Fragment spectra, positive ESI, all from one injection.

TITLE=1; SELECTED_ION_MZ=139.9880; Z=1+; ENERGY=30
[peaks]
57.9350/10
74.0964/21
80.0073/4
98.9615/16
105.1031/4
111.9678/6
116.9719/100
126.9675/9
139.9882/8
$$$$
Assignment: Likely nickel adduct ion: NiC4H6N2+. Estimated probability 0.60. tR 22.2 min.

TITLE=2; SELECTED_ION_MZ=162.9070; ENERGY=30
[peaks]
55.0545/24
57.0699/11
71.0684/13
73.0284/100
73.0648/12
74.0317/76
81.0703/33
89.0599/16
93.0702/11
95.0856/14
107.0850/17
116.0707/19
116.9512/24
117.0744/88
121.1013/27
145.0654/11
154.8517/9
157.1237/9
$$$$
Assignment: No confident match or formula. The spectrum may be mixed. tR 22.3 min.

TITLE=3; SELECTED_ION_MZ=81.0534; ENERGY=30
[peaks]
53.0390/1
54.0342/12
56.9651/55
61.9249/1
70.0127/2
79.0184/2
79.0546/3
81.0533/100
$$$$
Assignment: Not annotated. The spectrum may be mixed. tR 22.2 min.

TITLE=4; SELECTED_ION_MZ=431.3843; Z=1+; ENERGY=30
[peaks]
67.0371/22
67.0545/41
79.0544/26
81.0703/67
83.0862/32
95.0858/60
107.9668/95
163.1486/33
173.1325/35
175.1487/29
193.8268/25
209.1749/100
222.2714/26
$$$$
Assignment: Fragments with one fitting formula: 173.1325 C13H17+, 163.1486 C12H19+, 95.0858 C7H11+, 81.0703 C6H9+, 79.0544 C6H7+, 67.0545 C5H7+. tR 22.2 min.

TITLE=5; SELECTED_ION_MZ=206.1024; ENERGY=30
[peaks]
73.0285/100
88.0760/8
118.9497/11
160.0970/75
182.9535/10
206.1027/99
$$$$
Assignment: Ion C8H16NO5+, likely [M+H]+ of C8H15NO5; structure open. Estimated probability 0.88. tR 22.2 min.
Ranked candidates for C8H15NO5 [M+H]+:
- O=COCCN(CCO)CCOC=O (in silico) 0.12
- something else 0.88
Fragment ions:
- m/z 73.0285 C3H5O2+ (loss of C5H11NO3)
- m/z 88.0760 C4H10NO+ (loss of C4H6O4)
- m/z 160.0970 C7H14NO3+ (loss of CH2O2)
- m/z 206.1027 C8H16NO5+ (precursor)

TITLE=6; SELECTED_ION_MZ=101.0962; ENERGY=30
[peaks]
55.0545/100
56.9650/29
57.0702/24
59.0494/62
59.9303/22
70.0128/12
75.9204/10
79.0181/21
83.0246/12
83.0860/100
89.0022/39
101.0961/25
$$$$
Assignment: Ion C6H13O+, likely [M+H]+ of C6H12O; structure open. Estimated probability 0.90. The spectrum may be mixed. tR 22.3 min.
Ranked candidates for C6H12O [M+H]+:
- Methyl isobutyl ketone, CC(=O)CC(C)C 0.34
- 3-Hexen-1-ol, CCC=CCCO 0.03
- Ethyl isopropyl ketone, CCC(=O)C(C)C 0.03
- something else 0.60
Fragment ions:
- m/z 55.0545 C4H7+ (loss of C2H6O)
- m/z 57.0702 C4H9+ (loss of C2H4O)
- m/z 59.0494 C3H7O+ (loss of C3H6)
- m/z 83.0860 C6H11+ (loss of H2O)
- m/z 101.0961 C6H13O+ (precursor)

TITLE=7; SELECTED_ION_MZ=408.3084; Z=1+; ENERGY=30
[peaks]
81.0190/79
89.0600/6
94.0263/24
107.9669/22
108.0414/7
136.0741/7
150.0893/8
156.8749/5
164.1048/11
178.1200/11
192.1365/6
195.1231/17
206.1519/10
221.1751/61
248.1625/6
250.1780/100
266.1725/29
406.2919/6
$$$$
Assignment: Candidate ion formulas, none certain: C22H43NNaO4+ (85% of fragment height). Fragments with one fitting formula: 89.0600 C4H9O2+. tR 22.2 min.

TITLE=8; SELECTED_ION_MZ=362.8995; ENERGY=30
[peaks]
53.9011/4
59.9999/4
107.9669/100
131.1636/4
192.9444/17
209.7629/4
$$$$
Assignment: Likely salt cluster ion: N4O12Na5+. Estimated probability 0.96. tR 22.2 min.

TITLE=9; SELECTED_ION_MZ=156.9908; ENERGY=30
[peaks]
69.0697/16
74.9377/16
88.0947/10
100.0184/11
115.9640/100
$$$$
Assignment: Likely inorganic or metal-containing ion. A better scan would help confirm this. Estimated probability 0.78. tR 22.2 min.

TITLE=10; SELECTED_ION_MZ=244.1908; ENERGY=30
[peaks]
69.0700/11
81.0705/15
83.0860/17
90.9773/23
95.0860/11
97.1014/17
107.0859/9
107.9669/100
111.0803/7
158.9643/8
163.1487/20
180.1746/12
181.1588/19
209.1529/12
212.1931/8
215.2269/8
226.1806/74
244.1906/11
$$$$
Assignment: Ion C13H26NO3+, likely [M+H]+ of C13H25NO3; structure open. Estimated probability 0.93. tR 22.2 min.
Ranked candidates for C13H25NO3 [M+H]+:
- 13-amino-13-oxotridecanoic acid, NC(=O)CCCCCCCCCCCC(=O)O (in silico) 0.12
- something else 0.88
Fragment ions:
- m/z 69.0700 C5H9+ (loss of C8H17NO3)
- m/z 81.0705 C6H9+ (loss of C7H17NO3)
- m/z 83.0860 C6H11+ (loss of C7H15NO3)
- m/z 95.0860 C7H11+ (loss of C6H15NO3)
- m/z 97.1014 C7H13+ (loss of C6H13NO3)
- m/z 107.0859 C8H11+ (loss of C5H15NO3)
- m/z 111.0803 C7H11O+ (loss of C6H15NO2)
- m/z 163.1487 C12H19+ (loss of CH7NO3)
- m/z 180.1746 C12H22N+ (loss of CH2O2 + H2O)
- m/z 181.1588 C12H21O+ (loss of CH5NO2)
- m/z 209.1529 C13H21O2+ (loss of H2O + NH3)
- m/z 226.1806 C13H24NO2+ (loss of H2O)
- m/z 244.1906 C13H26NO3+ (precursor)

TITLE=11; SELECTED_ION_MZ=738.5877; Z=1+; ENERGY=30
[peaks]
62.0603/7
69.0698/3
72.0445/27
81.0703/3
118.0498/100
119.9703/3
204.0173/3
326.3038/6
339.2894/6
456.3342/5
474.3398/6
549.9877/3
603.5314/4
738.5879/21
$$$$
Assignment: Fragments with one fitting formula: 118.0498 C4H8NO3+, 72.0445 C3H6NO+, 62.0603 C2H8NO+. tR 22.2 min.

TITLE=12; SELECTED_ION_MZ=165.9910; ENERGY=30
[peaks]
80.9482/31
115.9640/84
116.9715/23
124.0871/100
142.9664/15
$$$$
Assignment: Likely inorganic or metal-containing ion. Estimated probability 0.80. tR 22.3 min.

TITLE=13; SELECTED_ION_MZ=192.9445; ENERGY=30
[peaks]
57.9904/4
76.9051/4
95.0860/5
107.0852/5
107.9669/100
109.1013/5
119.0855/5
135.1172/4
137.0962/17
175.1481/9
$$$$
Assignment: Unassigned. tR 22.2 min.

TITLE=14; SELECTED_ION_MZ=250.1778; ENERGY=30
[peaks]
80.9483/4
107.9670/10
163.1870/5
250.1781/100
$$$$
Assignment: Ion formula C13H25NNaO2+; adduct and structure open. Another ion of the same compound would help confirm this. tR 22.3 min.

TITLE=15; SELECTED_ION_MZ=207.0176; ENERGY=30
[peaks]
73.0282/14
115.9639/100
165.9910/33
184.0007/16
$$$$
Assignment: Likely inorganic or metal-containing ion. A better scan would help confirm this. Estimated probability 0.78. tR 22.2 min.

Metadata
Acquired on: Thermo Q Exactive Orbitrap
This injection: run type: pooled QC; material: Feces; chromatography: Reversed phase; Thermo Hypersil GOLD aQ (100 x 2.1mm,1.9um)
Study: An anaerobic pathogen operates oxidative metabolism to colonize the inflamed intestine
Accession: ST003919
